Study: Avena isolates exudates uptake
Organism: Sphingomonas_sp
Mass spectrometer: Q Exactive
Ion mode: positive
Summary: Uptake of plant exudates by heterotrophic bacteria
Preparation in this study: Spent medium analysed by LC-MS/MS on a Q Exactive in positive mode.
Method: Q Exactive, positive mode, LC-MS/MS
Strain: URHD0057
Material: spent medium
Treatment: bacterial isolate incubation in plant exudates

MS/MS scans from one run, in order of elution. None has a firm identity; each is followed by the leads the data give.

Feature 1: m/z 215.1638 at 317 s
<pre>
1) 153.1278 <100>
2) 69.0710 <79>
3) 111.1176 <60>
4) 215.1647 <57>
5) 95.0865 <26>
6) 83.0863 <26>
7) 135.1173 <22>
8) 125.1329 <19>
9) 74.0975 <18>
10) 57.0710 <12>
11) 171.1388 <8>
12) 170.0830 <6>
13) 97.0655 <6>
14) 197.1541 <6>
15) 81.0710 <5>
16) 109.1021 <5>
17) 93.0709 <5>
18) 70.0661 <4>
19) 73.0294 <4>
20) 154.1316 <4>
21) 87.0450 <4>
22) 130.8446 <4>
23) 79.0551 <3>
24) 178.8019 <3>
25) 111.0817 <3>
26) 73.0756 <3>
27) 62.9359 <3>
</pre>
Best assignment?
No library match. No confident formula. Low-mass fragments fit 171.1388 C10H19O2+, 125.1329 C9H17+, 111.1176 C8H15+, 109.1021 C8H13+, 97.0655 C6H9O+, 95.0865 C7H11+, 83.0863 C6H11+, 69.0710 C5H9+.

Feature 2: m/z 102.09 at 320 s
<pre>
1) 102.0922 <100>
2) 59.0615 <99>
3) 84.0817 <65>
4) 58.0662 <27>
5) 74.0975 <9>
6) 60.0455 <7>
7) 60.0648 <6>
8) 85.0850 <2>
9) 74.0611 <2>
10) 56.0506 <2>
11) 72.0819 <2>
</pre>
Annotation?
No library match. No confident formula.

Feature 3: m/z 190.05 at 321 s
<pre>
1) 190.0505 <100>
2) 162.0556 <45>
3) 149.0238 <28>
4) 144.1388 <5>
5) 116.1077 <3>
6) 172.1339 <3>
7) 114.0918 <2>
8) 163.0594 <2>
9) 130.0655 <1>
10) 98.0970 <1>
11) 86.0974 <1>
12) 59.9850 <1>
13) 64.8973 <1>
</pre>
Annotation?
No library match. No confident formula.

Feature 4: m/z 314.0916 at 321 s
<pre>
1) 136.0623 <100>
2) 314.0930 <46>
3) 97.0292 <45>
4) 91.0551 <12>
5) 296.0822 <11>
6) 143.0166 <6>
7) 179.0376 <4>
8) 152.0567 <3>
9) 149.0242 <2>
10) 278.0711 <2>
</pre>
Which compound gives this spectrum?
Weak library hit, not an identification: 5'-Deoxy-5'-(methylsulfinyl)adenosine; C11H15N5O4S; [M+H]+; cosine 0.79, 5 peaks. No confident formula. Low-mass fragments fit 136.0623 C5H6N5+, 97.0292 C5H5O2+, 91.0551 C7H7+. Often a marker: 136.0623 (protonated adenine); isomers are possible.

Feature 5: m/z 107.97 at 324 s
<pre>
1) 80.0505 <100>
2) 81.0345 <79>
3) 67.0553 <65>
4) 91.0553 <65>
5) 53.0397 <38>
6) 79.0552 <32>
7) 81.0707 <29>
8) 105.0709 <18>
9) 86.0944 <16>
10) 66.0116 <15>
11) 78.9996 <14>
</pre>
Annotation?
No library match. No confident formula.

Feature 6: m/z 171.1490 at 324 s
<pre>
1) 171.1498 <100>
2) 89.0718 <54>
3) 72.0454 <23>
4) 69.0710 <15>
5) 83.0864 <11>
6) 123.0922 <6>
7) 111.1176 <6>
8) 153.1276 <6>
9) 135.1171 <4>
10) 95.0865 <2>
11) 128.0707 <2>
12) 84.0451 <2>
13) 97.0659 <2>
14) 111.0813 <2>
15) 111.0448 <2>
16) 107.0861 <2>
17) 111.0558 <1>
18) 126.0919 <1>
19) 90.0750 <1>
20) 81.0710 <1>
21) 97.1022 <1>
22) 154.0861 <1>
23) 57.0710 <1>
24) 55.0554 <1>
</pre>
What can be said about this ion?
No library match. No confident formula. Low-mass fragments fit 111.1176 C8H15+, 89.0718 C3H9N2O+, 83.0864 C6H11+, 72.0454 C3H6NO+, 69.0710 C5H9+.

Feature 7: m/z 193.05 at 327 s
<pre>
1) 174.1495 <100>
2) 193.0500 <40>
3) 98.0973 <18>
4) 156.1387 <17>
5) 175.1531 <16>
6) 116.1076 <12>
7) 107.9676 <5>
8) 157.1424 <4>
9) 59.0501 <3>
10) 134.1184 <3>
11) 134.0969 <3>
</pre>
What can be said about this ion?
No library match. No confident formula.

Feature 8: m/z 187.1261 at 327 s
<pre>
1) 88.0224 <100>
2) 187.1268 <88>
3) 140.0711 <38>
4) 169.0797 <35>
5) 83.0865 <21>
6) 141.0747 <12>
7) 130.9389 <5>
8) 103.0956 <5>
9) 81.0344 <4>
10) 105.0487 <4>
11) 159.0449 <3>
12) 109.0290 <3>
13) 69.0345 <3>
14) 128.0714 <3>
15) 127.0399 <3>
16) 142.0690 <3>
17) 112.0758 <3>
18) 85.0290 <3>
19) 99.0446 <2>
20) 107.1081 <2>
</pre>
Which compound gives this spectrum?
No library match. No confident formula. Low-mass fragments fit 83.0865 C6H11+.

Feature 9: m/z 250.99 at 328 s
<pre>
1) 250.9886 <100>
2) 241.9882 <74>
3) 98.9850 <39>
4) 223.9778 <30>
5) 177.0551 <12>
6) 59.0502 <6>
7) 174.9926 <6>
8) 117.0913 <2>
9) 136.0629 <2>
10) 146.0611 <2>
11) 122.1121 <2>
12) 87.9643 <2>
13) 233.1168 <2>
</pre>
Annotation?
Likely inorganic or metal-containing ion. Confidence 0.80.

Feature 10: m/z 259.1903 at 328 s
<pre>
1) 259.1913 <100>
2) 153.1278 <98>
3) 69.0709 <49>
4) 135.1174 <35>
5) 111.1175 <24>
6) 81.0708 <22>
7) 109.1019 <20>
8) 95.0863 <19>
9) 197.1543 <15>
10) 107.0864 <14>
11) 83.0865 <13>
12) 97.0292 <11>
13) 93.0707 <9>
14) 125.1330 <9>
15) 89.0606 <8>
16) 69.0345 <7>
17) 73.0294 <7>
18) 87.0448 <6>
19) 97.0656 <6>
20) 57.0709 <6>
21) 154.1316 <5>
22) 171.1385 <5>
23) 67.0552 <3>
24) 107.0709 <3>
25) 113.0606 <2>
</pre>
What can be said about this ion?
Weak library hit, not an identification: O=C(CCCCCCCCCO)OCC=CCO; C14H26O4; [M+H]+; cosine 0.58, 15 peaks. No confident formula. Low-mass fragments fit 125.1330 C9H17+, 111.1175 C8H15+, 109.1019 C8H13+, 97.0656 C6H9O+, 95.0863 C7H11+, 89.0606 C4H9O2+, 87.0448 C4H7O2+, 83.0865 C6H11+, 81.0708 C6H9+, 73.0294 C3H5O2+, 69.0709 C5H9+, 69.0345 C4H5O+, 57.0709 C4H9+.

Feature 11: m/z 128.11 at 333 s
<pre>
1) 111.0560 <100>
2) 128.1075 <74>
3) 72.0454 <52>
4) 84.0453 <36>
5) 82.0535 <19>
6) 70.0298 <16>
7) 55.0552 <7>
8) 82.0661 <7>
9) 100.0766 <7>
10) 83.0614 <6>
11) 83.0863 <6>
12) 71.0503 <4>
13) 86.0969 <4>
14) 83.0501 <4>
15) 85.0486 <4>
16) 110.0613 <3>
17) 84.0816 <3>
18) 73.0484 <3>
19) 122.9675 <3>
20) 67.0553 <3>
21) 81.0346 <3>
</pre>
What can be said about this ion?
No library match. No confident formula. Low-mass fragments fit 72.0454 C3H6NO+, 70.0298 C3H4NO+.

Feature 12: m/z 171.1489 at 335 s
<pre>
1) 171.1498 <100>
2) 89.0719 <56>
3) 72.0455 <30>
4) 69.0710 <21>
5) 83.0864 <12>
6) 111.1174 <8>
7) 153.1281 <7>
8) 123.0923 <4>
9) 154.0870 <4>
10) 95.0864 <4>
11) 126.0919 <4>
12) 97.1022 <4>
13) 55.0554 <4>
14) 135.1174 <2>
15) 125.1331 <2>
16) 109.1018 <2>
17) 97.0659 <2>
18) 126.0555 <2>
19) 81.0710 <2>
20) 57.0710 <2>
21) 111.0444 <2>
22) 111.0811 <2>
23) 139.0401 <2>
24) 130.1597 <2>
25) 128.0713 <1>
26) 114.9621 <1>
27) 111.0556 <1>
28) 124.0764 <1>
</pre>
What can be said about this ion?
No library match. No confident formula. Low-mass fragments fit 126.0919 C7H12NO+, 111.1174 C8H15+, 97.1022 C7H13+, 95.0864 C7H11+, 89.0719 C3H9N2O+, 83.0864 C6H11+, 72.0455 C3H6NO+.

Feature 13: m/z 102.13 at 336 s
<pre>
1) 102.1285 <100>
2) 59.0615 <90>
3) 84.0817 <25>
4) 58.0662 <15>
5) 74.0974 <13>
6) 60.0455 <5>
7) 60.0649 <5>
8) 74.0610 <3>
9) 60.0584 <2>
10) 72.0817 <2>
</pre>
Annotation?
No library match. No confident formula. Low-mass fragments fit 74.0974 C4H12N+.

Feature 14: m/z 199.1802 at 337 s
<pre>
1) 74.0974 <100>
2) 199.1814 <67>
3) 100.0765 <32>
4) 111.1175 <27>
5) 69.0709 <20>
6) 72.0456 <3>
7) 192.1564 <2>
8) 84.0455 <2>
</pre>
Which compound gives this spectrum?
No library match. No confident formula. Low-mass fragments fit 111.1175 C8H15+, 100.0765 C5H10NO+, 74.0974 C4H12N+, 69.0709 C5H9+.

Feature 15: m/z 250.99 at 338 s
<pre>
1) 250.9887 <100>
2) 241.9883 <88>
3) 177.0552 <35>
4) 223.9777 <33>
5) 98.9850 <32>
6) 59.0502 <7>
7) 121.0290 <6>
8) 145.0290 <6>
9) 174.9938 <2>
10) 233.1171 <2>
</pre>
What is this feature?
Likely inorganic or metal-containing ion. Confidence 0.80.

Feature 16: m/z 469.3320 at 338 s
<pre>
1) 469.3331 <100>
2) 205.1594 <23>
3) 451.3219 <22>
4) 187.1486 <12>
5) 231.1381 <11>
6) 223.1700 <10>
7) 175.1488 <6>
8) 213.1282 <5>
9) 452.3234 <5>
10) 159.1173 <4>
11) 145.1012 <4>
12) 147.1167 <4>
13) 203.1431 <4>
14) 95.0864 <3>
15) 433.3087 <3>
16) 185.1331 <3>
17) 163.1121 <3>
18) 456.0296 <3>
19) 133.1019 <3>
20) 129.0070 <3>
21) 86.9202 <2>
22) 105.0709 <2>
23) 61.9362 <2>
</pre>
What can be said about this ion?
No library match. No confident formula. Low-mass fragments fit 159.1173 C12H15+, 147.1167 C11H15+, 145.1012 C11H13+, 133.1019 C10H13+, 105.0709 C8H9+, 95.0864 C7H11+.
